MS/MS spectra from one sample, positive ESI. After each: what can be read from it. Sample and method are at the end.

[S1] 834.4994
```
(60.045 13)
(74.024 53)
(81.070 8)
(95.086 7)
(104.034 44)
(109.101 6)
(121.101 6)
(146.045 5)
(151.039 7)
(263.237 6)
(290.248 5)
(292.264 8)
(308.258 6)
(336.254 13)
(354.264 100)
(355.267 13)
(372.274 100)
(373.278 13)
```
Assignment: Small ions: 146.045 C5H8NO4+, 121.101 C9H13+, 109.101 C8H13+, 104.034 C3H6NO3+, 95.086 C7H11+, 81.070 C6H9+, 74.024 C2H4NO2+, 60.045 C2H6NO+. Formula: undetermined. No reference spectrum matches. RT 5.0 min.

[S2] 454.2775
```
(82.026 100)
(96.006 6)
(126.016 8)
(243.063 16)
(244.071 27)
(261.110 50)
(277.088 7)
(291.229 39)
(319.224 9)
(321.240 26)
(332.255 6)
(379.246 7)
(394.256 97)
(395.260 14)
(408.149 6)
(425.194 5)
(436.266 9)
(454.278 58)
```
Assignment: Tentatively Sphingofungin C, CCCCCCC(O)CCCCCCC=CC(OC(C)=O)C(O)C(O)C(N)C(=O)O or a related isomer (C22H41NO7, [M+Na]+). (p = 0.51). RT 5.0 min.
Possible structures for C22H41NO7 [M+Na]+ (probability): Sphingofungin C, CCCCCCC(O)CCCCCCC=CC(OC(C)=O)C(O)C(O)C(N)C(=O)O 0.39; 4-acetyloxy-2-amino-3,5,14-trihydroxyicos-6-enoic acid, CCCCCCC(O)CCCCCCC=CC(O)C(OC(C)=O)C(O)C(N)C(=O)O 0.06; not listed 0.55
Annotated peaks: 82.026: C2H5NNaO+; 96.006: C2H3NNaO2+; 126.016: C3H5NNaO3+; 291.229: C17H32NaO2+; 319.224: C18H32NaO3+; 321.240: C18H34NaO3+; 332.255: C19H35NNaO2+; 379.246: C20H36NaO5+ (C2H5NO2 lost); 394.256: C20H37NNaO5+ (C2H4O2 lost); 436.266: C22H39NNaO6+ (H2O lost); 454.278: C22H41NNaO7+ (precursor)

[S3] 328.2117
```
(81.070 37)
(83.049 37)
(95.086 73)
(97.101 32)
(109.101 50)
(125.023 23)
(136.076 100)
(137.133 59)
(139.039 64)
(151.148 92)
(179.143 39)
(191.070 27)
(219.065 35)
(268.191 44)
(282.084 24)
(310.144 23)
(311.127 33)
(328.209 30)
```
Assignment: Best ion formula, uncertain: C17H30NO5+. (p = 0.82). RT 5.0 min.
Annotated peaks: 81.070: C6H9+; 83.049: C5H7O+; 95.086: C7H11+; 97.101: C7H13+; 109.101: C8H13+; 125.023: C6H5O3+; 136.076: C8H10NO+; 137.133: C10H17+; 139.039: C7H7O3+; 151.148: C11H19+; 179.143: C12H19O+; 268.191: C15H26NO3+ (C2H4O2 lost); 328.209: C17H30NO5+ (precursor)

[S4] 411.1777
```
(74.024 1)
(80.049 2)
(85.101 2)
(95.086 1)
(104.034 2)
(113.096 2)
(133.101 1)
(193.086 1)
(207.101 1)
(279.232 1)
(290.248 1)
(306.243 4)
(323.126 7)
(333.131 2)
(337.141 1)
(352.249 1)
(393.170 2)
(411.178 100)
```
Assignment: Best ion formula, uncertain: C22H28NaO6+. (p = 0.62). RT 5.0 min.
Annotated peaks: 85.101: C6H13+; 95.086: C7H11+; 113.096: C7H13O+; 133.101: C10H13+; 193.086: C11H13O3+; 207.101: C12H15O3+; 323.126: C18H20NaO4+ (C4H8O2 lost); 333.131: C16H22NaO6+ (C6H6 lost); 337.141: C19H22NaO4+ (C3H6O2 lost); 411.178: C22H28NaO6+ (precursor)

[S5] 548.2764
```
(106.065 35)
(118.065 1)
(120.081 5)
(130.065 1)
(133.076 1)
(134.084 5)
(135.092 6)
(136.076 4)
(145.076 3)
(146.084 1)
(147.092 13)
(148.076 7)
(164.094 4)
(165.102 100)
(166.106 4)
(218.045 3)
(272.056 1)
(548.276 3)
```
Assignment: Small ions: 165.102 C9H13N2O+, 147.092 C9H11N2+, 135.092 C8H11N2+, 120.081 C8H10N+, 106.065 C7H8N+. Ranked ion formulas (unconfirmed): C31H38N3O6+ 0.09. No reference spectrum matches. RT 5.0 min.

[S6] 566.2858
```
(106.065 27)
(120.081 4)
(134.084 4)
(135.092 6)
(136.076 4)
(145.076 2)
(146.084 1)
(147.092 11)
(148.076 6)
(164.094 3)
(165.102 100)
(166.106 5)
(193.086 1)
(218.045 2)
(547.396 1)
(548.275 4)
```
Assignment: Ranked ion formulas (unconfirmed): C31H40N3O7+ 0.67. Top candidate: [M+H]+ of C31H39N3O7. If C31H40N3O7+: peaks explained: 548.275 C31H38N3O6+, 165.102 C9H13N2O+, 148.076 C9H10NO+, 147.092 C9H11N2+, 135.092 C8H11N2+, 120.081 C8H10N+, 106.065 C7H8N+. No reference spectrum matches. RT 5.0 min.

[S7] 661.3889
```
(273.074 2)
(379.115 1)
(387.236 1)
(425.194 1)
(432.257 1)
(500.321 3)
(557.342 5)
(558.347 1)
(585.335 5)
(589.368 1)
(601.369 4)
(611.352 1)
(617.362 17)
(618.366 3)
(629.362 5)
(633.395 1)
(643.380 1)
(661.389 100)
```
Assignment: Ion C31H54N6NaO8+, likely [M+Na]+ of C31H54N6O8; structure open. (p = 0.89). RT 5.1 min.
Annotated peaks: 379.115: C17H19N2O8+; 425.194: C23H30NaO6+; 557.342: C27H46N6NaO5+; 585.335: C28H46N6NaO6+ (C3H8O2 lost); 589.368: C28H50N6NaO6+ (C3H4O2 lost); 601.369: C29H50N6NaO6+ (C2H4O2 lost); 617.362: C29H50N6NaO7+ (C2H4O lost); 629.362: C30H50N6NaO7+ (CH4O lost); 633.395: C30H54N6NaO7+ (CO lost); 643.380: C31H52N6NaO7+ (H2O lost); 661.389: C31H54N6NaO8+ (precursor)

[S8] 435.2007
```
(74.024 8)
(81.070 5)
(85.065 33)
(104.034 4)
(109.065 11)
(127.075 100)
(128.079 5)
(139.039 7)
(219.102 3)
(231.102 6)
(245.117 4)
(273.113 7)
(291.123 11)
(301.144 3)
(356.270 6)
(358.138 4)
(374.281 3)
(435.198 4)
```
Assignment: Best ion formula, uncertain: C23H31O8+. (p = 0.59). RT 5.1 min.
Annotated peaks: 81.070: C6H9+; 85.065: C5H9O+; 109.065: C7H9O+; 127.075: C7H11O2+; 139.039: C7H7O3+; 231.102: C14H15O3+; 273.113: C16H17O4+; 291.123: C16H19O5+; 435.198: C23H31O8+ (precursor)

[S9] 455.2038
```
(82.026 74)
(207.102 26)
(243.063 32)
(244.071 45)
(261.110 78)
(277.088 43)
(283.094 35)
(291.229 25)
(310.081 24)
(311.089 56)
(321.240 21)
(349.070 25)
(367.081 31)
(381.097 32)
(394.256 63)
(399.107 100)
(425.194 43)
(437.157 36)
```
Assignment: Neutral losses: CH2O to 425.194. Formula: undetermined. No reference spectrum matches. RT 5.1 min.

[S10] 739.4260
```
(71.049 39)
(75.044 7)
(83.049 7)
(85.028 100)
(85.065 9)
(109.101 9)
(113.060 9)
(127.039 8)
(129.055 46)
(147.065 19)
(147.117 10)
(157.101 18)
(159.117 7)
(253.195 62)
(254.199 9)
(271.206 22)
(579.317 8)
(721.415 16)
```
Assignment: Tentatively CC1OC(OC2C(OC3CCC4(C)C(=CCC5C4CCC4(C)C5CC5OC6(CCC(CO)CO6)C(C)C54)C3)OC(CO)C(O)C2O)C(O)C(O)C1O or a related isomer (C39H62O13, [M+H]+). Class: Steroids and steroid derivatives. (p = 0.52). RT 5.1 min.
Annotated peaks: 71.049: C4H7O+; 75.044: C3H7O2+; 83.049: C5H7O+; 85.028: C4H5O2+; 85.065: C5H9O+; 109.101: C8H13+; 113.060: C6H9O2+; 127.039: C6H7O3+; 129.055: C6H9O3+; 147.065: C6H11O4+; 147.117: C11H15+; 157.101: C12H13+; 159.117: C12H15+; 253.195: C19H25+; 271.206: C19H27O+; 579.317: C31H47O10+; 721.415: C39H61O12+ (H2O lost)

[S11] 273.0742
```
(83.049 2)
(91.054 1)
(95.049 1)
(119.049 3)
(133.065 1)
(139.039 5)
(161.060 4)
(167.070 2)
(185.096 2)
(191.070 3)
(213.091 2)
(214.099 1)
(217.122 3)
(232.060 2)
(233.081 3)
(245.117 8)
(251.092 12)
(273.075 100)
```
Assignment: Small ions: 139.039 C7H7O3+, 95.049 C6H7O+, 91.054 C7H7+, 83.049 C5H7O+. Formula: undetermined. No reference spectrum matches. RT 5.1 min.

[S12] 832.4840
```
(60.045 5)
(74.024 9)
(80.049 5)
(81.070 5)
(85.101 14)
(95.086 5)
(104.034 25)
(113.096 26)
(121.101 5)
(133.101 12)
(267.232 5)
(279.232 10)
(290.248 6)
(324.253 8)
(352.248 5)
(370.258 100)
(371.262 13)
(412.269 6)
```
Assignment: Small ions: 133.101 C10H13+, 121.101 C9H13+, 113.096 C7H13O+, 104.034 C3H6NO3+, 85.101 C6H13+, 80.049 C5H6N+, 74.024 C2H4NO2+. Formula: undetermined. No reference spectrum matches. RT 5.1 min.

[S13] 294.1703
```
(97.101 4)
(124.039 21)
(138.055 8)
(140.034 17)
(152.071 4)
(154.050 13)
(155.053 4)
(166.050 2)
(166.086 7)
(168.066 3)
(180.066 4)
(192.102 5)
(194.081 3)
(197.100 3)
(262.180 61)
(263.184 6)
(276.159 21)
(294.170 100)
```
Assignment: Composition C16H24NO4+; not identified further. (p = 0.99). RT 5.1 min.
Annotated peaks: 97.101: C7H13+; 124.039: C6H6NO2+; 138.055: C7H8NO2+; 140.034: C6H6NO3+; 152.071: C8H10NO2+; 154.050: C7H8NO3+; 166.050: C8H8NO3+; 166.086: C9H12NO2+; 168.066: C8H10NO3+; 180.066: C9H10NO3+; 192.102: C11H14NO2+; 194.081: C10H12NO3+; 276.159: C16H22NO3+ (H2O lost); 294.170: C16H24NO4+ (precursor)

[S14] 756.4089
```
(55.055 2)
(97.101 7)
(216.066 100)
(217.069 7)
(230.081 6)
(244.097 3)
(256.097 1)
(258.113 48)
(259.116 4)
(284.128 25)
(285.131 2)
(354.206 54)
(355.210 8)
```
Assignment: Small ions: 97.101 C7H13+. Ranked ion formulas (unconfirmed): C43H59NNaO9+ 0.26. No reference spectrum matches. RT 5.1 min.

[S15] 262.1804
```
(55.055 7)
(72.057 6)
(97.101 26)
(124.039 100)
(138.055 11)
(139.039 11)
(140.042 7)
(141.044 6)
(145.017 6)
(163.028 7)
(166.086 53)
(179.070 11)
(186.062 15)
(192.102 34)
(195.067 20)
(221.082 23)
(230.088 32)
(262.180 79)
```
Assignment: Ion C16H24NO2+, likely [M+H]+ of C16H23NO2; structure open. (p = 0.87). RT 5.2 min.
Annotated peaks: 55.055: C4H7+; 97.101: C7H13+; 124.039: C6H6NO2+; 138.055: C7H8NO2+; 166.086: C9H12NO2+ (C7H12 lost); 192.102: C11H14NO2+ (C5H10 lost); 262.180: C16H24NO2+ (precursor)

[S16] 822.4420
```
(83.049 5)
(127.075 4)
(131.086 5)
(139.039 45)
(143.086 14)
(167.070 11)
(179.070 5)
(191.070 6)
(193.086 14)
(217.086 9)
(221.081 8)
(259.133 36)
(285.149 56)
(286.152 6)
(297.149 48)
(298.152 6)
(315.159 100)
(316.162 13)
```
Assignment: Tentatively Citreoviridin, COc1cc(=O)oc(C=CC=CC=CC(C)=CC2(C)OC(C)C(C)(O)C2O)c1C or a related isomer (C23H30O6, [2M+NH4]+). Another ion of the same compound would help confirm this. (p = 0.64). RT 5.2 min.
Annotated peaks: 83.049: C5H7O+; 127.075: C7H11O2+; 131.086: C10H11+; 139.039: C7H7O3+; 143.086: C11H11+; 167.070: C9H11O3+; 179.070: C10H11O3+; 191.070: C11H11O3+; 193.086: C11H13O3+; 217.086: C13H13O3+; 221.081: C12H13O4+; 259.133: C16H19O3+; 285.149: C18H21O3+; 297.149: C19H21O3+; 315.159: C19H23O4+

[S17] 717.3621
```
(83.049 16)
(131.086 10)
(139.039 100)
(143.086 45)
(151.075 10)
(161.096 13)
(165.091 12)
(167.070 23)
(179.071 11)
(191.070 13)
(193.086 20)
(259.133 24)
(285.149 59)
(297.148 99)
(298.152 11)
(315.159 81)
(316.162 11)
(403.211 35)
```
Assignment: Small ions: 143.086 C11H11+, 139.039 C7H7O3+, 131.086 C10H11+, 83.049 C5H7O+. Ranked ion formulas (unconfirmed): C42H53O10+ 0.23. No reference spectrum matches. RT 5.2 min.

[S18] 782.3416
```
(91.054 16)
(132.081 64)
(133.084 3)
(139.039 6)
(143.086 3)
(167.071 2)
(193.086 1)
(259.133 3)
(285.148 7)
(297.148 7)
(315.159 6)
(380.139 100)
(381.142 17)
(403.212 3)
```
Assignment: Small ions: 139.039 C7H7O3+, 132.081 C9H10N+, 91.054 C7H7+. Formula: undetermined. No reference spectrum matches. RT 5.2 min.

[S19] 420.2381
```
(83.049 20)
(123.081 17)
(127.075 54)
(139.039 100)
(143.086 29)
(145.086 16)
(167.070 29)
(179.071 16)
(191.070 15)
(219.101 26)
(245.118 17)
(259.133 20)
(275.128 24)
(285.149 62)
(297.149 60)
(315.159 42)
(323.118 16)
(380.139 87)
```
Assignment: Tentatively Citreoviridin, COc1cc(=O)oc(C=CC=CC=CC(C)=CC2(C)OC(C)C(C)(O)C2O)c1C or a related isomer (C23H30O6, [M+NH4]+). (p = 0.69). RT 5.2 min.
Possible structures for C23H30O6 [M+NH4]+ (probability): Citreoviridin, COc1cc(=O)oc(C=CC=CC=CC(C)=CC2(C)OC(C)C(C)(O)C2O)c1C 0.25; Citreoviridin 1b, COc1cc(C=CC=CC=CC(C)=CC2(C)OC(C)C(C)(O)C2O)oc(=O)c1C 0.11; not listed 0.64
Annotated peaks: 83.049: C5H7O+; 123.081: C8H11O+; 127.075: C7H11O2+; 139.039: C7H7O3+; 143.086: C11H11+; 145.086: C7H13O3+; 167.070: C9H11O3+; 179.071: C10H11O3+; 191.070: C11H11O3+; 219.101: C13H15O3+; 245.118: C15H17O3+; 259.133: C16H19O3+; 275.128: C16H19O4+; 285.149: C18H21O3+; 315.159: C19H23O4+

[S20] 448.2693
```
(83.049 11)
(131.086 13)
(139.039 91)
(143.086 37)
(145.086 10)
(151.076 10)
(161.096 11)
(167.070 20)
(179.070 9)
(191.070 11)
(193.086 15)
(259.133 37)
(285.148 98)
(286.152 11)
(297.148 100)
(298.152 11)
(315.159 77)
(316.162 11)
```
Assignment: Best ion formula, uncertain: C25H38NO6+. This scan alone may not settle the call. (p = 0.86). RT 5.2 min.
Annotated peaks: 83.049: C5H7O+; 131.086: C10H11+; 139.039: C7H7O3+; 143.086: C11H11+; 145.086: C7H13O3+; 151.076: C9H11O2+; 161.096: C11H13O+; 167.070: C9H11O3+; 179.070: C10H11O3+; 191.070: C11H11O3+; 193.086: C11H13O3+; 259.133: C16H19O3+; 285.148: C18H21O3+; 315.159: C19H23O4+

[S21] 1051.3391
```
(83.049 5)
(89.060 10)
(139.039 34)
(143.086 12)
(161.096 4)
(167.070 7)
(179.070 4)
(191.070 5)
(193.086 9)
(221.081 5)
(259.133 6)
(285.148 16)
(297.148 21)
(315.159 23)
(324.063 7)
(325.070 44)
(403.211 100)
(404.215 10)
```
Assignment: Small ions: 143.086 C11H11+, 139.039 C7H7O3+, 89.060 C4H9O2+. Formula: undetermined. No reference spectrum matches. RT 5.2 min.

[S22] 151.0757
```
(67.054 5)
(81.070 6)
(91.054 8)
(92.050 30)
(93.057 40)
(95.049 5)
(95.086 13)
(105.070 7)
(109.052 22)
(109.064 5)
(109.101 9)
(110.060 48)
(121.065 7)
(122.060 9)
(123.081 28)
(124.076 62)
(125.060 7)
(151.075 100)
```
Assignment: Composition C9H11O2+; not identified further. Much of the strong signal is not assigned to this ion. RT 5.2 min.

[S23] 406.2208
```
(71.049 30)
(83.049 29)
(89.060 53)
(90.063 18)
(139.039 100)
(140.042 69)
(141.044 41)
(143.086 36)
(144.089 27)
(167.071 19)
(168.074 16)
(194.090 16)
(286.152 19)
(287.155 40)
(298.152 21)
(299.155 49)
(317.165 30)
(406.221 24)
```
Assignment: Best ion formula, uncertain: C22H32NO6+. This scan alone may not settle the call. RT 5.2 min.

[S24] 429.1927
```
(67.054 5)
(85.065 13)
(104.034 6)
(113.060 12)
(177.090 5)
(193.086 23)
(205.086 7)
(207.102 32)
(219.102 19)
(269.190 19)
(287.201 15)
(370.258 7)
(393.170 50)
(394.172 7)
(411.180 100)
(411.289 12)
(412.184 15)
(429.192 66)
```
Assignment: Best ion formula, uncertain: C24H29O7+. This scan alone may not settle the call. (p = 0.52). RT 5.3 min.
Annotated peaks: 67.054: C5H7+; 85.065: C5H9O+; 113.060: C6H9O2+; 177.090: C11H13O2+; 193.086: C11H13O3+; 205.086: C12H13O3+; 207.102: C12H15O3+; 219.102: C13H15O3+; 269.190: C19H25O+; 393.170: C24H25O5+ (2 H2O lost); 411.180: C24H27O6+ (H2O lost); 429.192: C24H29O7+ (precursor)

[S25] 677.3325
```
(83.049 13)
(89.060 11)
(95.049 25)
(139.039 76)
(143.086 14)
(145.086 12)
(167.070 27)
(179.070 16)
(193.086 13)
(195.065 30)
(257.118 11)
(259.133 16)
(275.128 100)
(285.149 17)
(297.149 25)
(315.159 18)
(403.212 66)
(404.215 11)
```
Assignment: Ranked ion formulas (unconfirmed): C39H49O10+ 0.66. Top candidate: [M+H]+ of C39H48O10. If C39H49O10+: assigned ions: 403.212 C23H31O6+, 315.159 C19H23O4+, 297.149 C19H21O3+, 285.149 C18H21O3+, 275.128 C16H19O4+, 259.133 C16H19O3+, 257.118 C16H17O3+, 195.065 C10H11O4+, 193.086 C11H13O3+, 179.070 C10H11O3+, 167.070 C9H11O3+, 145.086 C7H13O3+, 143.086 C11H11+, 139.039 C7H7O3+, 95.049 C6H7O+, 83.049 C5H7O+. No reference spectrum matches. RT 5.3 min.

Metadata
Study organism: Alternaria
Mass spectrometer: Q Exactive
Preparation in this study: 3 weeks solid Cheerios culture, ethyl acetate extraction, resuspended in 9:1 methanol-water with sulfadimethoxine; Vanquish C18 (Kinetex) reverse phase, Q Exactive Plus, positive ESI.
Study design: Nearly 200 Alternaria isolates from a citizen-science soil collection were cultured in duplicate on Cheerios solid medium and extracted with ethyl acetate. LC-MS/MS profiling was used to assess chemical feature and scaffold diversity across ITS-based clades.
Sample: material: fungal culture extract; time: 3 weeks; method: C18 reverse phase, positive ESI, Q Exactive; extract: ethyl acetate
Data set: Chemical and Genetic Fungal Diversity
